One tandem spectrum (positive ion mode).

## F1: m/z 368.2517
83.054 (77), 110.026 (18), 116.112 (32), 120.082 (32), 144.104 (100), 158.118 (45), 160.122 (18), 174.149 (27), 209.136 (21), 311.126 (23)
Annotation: Low-mass fragments fit 158.118 C8H16NO2+. No confident formula. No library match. Elutes at 229 s.

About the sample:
Sample origin: Homo sapiens
Instrument: maXis
Preparation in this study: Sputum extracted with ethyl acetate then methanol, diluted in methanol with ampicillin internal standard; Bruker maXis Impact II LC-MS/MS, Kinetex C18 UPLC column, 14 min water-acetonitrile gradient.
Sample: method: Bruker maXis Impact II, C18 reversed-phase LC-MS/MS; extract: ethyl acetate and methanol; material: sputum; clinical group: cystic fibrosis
Dataset: Longitudinal CF Sputum Samples
Tags: Cystic Fibrosis
